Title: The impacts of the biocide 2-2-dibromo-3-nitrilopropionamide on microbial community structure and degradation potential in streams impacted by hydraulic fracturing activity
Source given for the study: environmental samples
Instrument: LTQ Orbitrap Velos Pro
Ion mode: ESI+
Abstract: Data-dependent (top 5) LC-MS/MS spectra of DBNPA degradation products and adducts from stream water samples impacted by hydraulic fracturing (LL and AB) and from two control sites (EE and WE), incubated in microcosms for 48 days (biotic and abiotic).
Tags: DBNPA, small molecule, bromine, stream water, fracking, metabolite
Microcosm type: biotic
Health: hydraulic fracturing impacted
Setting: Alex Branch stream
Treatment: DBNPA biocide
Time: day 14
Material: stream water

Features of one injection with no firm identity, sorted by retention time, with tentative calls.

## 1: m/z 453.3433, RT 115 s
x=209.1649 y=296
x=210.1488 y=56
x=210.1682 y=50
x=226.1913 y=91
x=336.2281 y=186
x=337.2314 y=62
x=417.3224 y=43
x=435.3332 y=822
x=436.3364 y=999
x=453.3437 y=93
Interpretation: The ion is C24H45N4O4+. Estimated probability 1.00.
Assigned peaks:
- 453.3437: C24H45N4O4+ precursor
- 435.3332: C24H43N4O3+
- 417.3224: C24H41N4O2+
- 336.2281: C18H30N3O3+
- 226.1913: C12H24N3O+
- 210.1488: C12H20NO2+
- 209.1649: C12H21N2O+

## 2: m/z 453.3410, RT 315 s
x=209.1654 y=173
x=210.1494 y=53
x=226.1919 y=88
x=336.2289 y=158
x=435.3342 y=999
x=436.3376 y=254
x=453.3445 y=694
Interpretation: [M+H]+ of C24H44N4O4; best candidate, uncertain: O=C1CCCCC(=O)NCCCCCCNC(=O)CCCCC(=O)NCCCCCCN1. Likely class: Lactams. Estimated probability 0.65.
Ranked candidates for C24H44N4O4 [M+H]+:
- O=C1CCCCC(=O)NCCCCCCNC(=O)CCCCC(=O)NCCCCCCN1, p=0.65
- O=C1CCCCCNC(=O)CCCCCNC(=O)CCCCCNC(=O)CCCCCN1, p=0.08
- something else, p=0.27
Assigned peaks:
- 453.3445: C24H45N4O4+ precursor
- 435.3342: C24H43N4O3+
- 336.2289: C18H30N3O3+
- 226.1919: C12H24N3O+
- 210.1494: C12H20NO2+
- 209.1654: C12H21N2O+

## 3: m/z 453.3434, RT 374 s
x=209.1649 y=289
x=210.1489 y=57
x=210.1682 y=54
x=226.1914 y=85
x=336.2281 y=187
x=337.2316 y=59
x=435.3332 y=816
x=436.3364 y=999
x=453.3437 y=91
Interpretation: The ion is C24H45N4O4+. Estimated probability 1.00.
Assigned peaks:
- 453.3437: C24H45N4O4+ precursor
- 435.3332: C24H43N4O3+
- 336.2281: C18H30N3O3+
- 226.1914: C12H24N3O+
- 210.1489: C12H20NO2+
- 209.1649: C12H21N2O+

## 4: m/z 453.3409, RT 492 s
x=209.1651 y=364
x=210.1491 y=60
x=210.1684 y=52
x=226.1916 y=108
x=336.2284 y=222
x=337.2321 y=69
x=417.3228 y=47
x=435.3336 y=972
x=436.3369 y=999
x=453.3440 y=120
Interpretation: The ion is C24H45N4O4+. Likely class: Lactams. Estimated probability 1.00.
Assigned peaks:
- 453.3440: C24H45N4O4+ precursor
- 435.3336: C24H43N4O3+
- 417.3228: C24H41N4O2+
- 336.2284: C18H30N3O3+
- 226.1916: C12H24N3O+
- 210.1491: C12H20NO2+
- 209.1651: C12H21N2O+

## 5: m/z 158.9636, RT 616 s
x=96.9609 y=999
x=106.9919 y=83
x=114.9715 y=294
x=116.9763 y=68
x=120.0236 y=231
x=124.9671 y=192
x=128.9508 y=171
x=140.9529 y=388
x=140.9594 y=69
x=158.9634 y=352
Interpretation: Reads as inorganic or metal-containing ion. Estimated probability 0.80.

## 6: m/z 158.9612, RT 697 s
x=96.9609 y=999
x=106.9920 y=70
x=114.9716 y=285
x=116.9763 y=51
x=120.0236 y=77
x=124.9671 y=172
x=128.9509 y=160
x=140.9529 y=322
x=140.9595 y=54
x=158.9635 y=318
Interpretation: Reads as inorganic or metal-containing ion. Estimated probability 0.80.

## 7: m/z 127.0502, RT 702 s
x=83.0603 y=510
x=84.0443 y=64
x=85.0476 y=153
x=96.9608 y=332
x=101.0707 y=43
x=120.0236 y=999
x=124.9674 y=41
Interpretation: Likely formula C5H6N2O2 ([M+H]+, ion C5H7N2O2+). Some main peaks are unassigned, so the spectrum may be mixed.

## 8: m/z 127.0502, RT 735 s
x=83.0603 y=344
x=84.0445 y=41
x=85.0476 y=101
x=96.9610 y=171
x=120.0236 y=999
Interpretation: The ion is C5H7N2O2+. Some main peaks are unassigned, so the spectrum may be mixed.

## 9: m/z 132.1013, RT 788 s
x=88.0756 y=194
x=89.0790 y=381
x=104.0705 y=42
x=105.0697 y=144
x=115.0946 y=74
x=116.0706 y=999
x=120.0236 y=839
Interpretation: Likely formula C6H13NO2 ([M+H]+, ion C6H14NO2+). Some main peaks are unassigned, so the spectrum may be mixed.

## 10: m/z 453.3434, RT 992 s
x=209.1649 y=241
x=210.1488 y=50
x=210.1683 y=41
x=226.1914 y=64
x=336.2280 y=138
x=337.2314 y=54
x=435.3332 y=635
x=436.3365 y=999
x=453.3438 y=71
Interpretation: The ion is C24H45N4O4+. Estimated probability 1.00.
Assigned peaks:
- 453.3438: C24H45N4O4+ precursor
- 435.3332: C24H43N4O3+
- 336.2280: C18H30N3O3+
- 226.1914: C12H24N3O+
- 210.1488: C12H20NO2+
- 209.1649: C12H21N2O+

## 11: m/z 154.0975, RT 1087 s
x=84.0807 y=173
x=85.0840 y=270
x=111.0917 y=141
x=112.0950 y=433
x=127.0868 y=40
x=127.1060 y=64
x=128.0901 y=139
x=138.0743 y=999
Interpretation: Tentative composition C7H12N3O+. Some main peaks are unassigned, so the spectrum may be mixed.

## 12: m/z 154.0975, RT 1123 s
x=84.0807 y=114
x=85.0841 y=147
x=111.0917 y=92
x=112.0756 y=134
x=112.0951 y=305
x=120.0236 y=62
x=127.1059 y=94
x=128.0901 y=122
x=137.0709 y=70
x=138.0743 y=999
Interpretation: Tentative composition C7H12N3O+. Some main peaks are unassigned, so the spectrum may be mixed.

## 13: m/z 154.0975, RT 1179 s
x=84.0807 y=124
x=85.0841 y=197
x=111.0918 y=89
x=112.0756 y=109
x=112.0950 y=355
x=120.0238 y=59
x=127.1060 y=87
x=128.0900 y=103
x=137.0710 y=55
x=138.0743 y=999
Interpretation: Tentative composition C7H12N3O+. Some main peaks are unassigned, so the spectrum may be mixed.

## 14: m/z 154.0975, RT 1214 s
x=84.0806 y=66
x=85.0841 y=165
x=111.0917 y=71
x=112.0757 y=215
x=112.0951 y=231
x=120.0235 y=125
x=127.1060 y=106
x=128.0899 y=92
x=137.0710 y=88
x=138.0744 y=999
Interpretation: Tentative composition C7H12N3O+. Some main peaks are unassigned, so the spectrum may be mixed.

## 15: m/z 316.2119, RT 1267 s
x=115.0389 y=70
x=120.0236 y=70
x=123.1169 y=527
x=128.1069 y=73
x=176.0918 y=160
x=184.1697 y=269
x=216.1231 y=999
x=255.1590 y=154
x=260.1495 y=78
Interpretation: Tentatively COC(=O)CCC(=O)OCCN1C(C)(C)CC(O)CC1(C)C or a related isomer (C16H29NO5, [M+H]+). Estimated probability 0.51.
Ranked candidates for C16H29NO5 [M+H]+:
- COC(=O)CCC(=O)OCCN1C(C)(C)CC(O)CC1(C)C, p=0.26
- C=C(CC(=O)OC)OOCCN1C(C)(C)CC(O)CC1(C)C, p=0.12
- COC(=O)CCC(=O)OCCN1C(C)(C)CCC(O)C1(C)C, p=0.04
- something else, p=0.58
Assigned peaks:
- 260.1495: C12H22NO5+
- 255.1590: C14H23O4+
- 216.1231: C10H18NO4+
- 184.1697: C11H22NO+
- 176.0918: C7H14NO4+
- 128.1069: C7H14NO+
- 123.1169: C9H15+
- 115.0389: C5H7O3+

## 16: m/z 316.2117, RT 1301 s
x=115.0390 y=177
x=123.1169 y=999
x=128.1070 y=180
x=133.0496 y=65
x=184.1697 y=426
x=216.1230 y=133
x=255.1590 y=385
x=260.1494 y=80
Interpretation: Tentatively COC(=O)CCC(=O)OCCN1C(C)(C)CC(O)CC1(C)C or a related isomer (C16H29NO5, [M+H]+). Estimated probability 0.51.
Ranked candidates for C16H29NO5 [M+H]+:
- COC(=O)CCC(=O)OCCN1C(C)(C)CC(O)CC1(C)C, p=0.26
- C=C(CC(=O)OC)OOCCN1C(C)(C)CC(O)CC1(C)C, p=0.12
- COC(=O)CCC(=O)OCCN1C(C)(C)CCC(O)C1(C)C, p=0.04
- something else, p=0.58
Assigned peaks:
- 260.1494: C12H22NO5+
- 255.1590: C14H23O4+
- 216.1230: C10H18NO4+
- 184.1697: C11H22NO+
- 133.0496: C5H9O4+
- 128.1070: C7H14NO+
- 123.1169: C9H15+
- 115.0390: C5H7O3+

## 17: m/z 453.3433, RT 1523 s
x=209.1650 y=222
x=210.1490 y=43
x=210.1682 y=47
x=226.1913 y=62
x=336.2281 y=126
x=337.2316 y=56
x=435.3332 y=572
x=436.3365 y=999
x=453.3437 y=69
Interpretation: The ion is C24H45N4O4+.

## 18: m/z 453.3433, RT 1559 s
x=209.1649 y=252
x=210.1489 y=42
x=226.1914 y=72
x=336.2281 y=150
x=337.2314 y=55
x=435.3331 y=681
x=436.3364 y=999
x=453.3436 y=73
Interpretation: The ion is C24H45N4O4+. Estimated probability 1.00.
Assigned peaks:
- 453.3436: C24H45N4O4+ precursor
- 435.3331: C24H43N4O3+
- 336.2281: C18H30N3O3+
- 226.1914: C12H24N3O+
- 210.1489: C12H20NO2+
- 209.1649: C12H21N2O+

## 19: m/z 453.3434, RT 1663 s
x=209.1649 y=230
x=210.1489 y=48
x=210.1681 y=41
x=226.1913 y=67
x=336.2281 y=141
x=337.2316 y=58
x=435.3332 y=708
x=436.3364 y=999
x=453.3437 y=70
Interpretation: The ion is C24H45N4O4+. Estimated probability 1.00.
Assigned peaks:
- 453.3437: C24H45N4O4+ precursor
- 435.3332: C24H43N4O3+
- 336.2281: C18H30N3O3+
- 226.1913: C12H24N3O+
- 210.1489: C12H20NO2+
- 209.1649: C12H21N2O+

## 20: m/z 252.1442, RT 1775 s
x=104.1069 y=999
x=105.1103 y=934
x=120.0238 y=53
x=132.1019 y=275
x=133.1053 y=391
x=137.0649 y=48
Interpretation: Tentative composition C10H22NO6+. This scan alone may not settle the call. Some main peaks are unassigned, so the spectrum may be mixed.

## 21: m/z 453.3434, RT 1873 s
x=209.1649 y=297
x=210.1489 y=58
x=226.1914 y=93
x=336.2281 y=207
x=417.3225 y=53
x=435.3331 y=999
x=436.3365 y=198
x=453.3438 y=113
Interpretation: [M+H]+ of C24H44N4O4; best candidate, uncertain: O=C1CCCCC(=O)NCCCCCCNC(=O)CCCCC(=O)NCCCCCCN1. Estimated probability 0.65.
Ranked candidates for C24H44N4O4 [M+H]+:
- O=C1CCCCC(=O)NCCCCCCNC(=O)CCCCC(=O)NCCCCCCN1, p=0.65
- O=C1CCCCCNC(=O)CCCCCNC(=O)CCCCCNC(=O)CCCCCN1, p=0.08
- something else, p=0.27
Assigned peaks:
- 453.3438: C24H45N4O4+ precursor
- 435.3331: C24H43N4O3+
- 417.3225: C24H41N4O2+
- 336.2281: C18H30N3O3+
- 226.1914: C12H24N3O+
- 210.1489: C12H20NO2+
- 209.1649: C12H21N2O+

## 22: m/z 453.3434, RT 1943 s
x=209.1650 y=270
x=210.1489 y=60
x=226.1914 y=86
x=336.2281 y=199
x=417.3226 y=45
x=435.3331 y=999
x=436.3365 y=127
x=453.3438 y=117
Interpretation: [M+H]+ of C24H44N4O4; best candidate, uncertain: O=C1CCCCC(=O)NCCCCCCNC(=O)CCCCC(=O)NCCCCCCN1. Estimated probability 0.65.
Ranked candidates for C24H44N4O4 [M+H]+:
- O=C1CCCCC(=O)NCCCCCCNC(=O)CCCCC(=O)NCCCCCCN1, p=0.65
- O=C1CCCCCNC(=O)CCCCCNC(=O)CCCCCNC(=O)CCCCCN1, p=0.08
- something else, p=0.27
Assigned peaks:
- 453.3438: C24H45N4O4+ precursor
- 435.3331: C24H43N4O3+
- 417.3226: C24H41N4O2+
- 336.2281: C18H30N3O3+
- 226.1914: C12H24N3O+
- 210.1489: C12H20NO2+
- 209.1650: C12H21N2O+

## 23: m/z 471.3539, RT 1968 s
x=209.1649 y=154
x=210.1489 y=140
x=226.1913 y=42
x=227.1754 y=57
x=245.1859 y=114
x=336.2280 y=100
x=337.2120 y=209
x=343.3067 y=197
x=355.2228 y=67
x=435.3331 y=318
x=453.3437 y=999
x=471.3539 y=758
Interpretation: [M+H]+ of C24H46N4O5, probably NCCCCCCNC(=O)CCCCC(=O)NCCCCCCNC(=O)CCCCC(=O)O. Estimated probability 0.75.
Ranked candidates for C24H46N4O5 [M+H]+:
- NCCCCCCNC(=O)CCCCC(=O)NCCCCCCNC(=O)CCCCC(=O)O, p=0.75
- something else, p=0.25
Assigned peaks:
- 471.3539: C24H47N4O5+ precursor
- 453.3437: C24H45N4O4+
- 435.3331: C24H43N4O3+
- 355.2228: C18H31N2O5+ (piece *C(=O)CCCCC(=O)NCCCCCCNC(=O)CCCCC(=O)O)
- 343.3067: C18H39N4O2+ (piece *NCCCCCCNC(=O)CCCCC(=O)NCCCCCCN)
- 245.1859: C12H25N2O3+ (piece *NCCCCCCNC(=O)CCCCC(=O)O)
- 227.1754: C12H23N2O2+ (piece *C(=O)CCCCC(=O)NCCCCCCN)
- 226.1913: C12H24N3O+
- 210.1489: C12H20NO2+
- 209.1649: C12H21N2O+

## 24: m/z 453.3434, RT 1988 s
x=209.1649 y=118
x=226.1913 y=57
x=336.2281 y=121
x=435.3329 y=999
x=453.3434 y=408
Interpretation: [M+H]+ of C24H44N4O4; best candidate, uncertain: O=C1CCCCC(=O)NCCCCCCNC(=O)CCCCC(=O)NCCCCCCN1. Estimated probability 0.64.
Ranked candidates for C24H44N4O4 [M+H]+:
- O=C1CCCCC(=O)NCCCCCCNC(=O)CCCCC(=O)NCCCCCCN1, p=0.64
- O=C1CCCCCNC(=O)CCCCCNC(=O)CCCCCNC(=O)CCCCCN1, p=0.08
- something else, p=0.28
Assigned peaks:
- 453.3434: C24H45N4O4+ precursor
- 435.3329: C24H43N4O3+
- 336.2281: C18H30N3O3+
- 226.1913: C12H24N3O+
- 209.1649: C12H21N2O+

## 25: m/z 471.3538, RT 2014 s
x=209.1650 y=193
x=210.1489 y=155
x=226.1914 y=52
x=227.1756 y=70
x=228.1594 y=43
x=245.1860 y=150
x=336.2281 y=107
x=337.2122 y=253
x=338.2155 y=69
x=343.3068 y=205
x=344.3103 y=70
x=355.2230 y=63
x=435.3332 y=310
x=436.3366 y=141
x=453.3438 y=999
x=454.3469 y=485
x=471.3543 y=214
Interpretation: [M+H]+ of C24H46N4O5, probably NCCCCCCNC(=O)CCCCC(=O)NCCCCCCNC(=O)CCCCC(=O)O. Estimated probability 0.73.
Ranked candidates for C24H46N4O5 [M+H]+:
- NCCCCCCNC(=O)CCCCC(=O)NCCCCCCNC(=O)CCCCC(=O)O, p=0.73
- something else, p=0.27
Assigned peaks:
- 471.3543: C24H47N4O5+ precursor
- 453.3438: C24H45N4O4+
- 435.3332: C24H43N4O3+
- 355.2230: C18H31N2O5+ (piece *C(=O)CCCCC(=O)NCCCCCCNC(=O)CCCCC(=O)O)
- 343.3068: C18H39N4O2+ (piece *NCCCCCCNC(=O)CCCCC(=O)NCCCCCCN)
- 336.2281: C20H32O4+•
- 245.1860: C12H25N2O3+ (piece *NCCCCCCNC(=O)CCCCC(=O)O)
- 228.1594: C12H22NO3+ (piece *CCCCCCNC(=O)CCCCC(=O)O)
- 227.1756: C12H23N2O2+ (piece *C(=O)CCCCC(=O)NCCCCCCN)
- 226.1914: C12H24N3O+
- 210.1489: C12H20NO2+
- 209.1650: C12H21N2O+
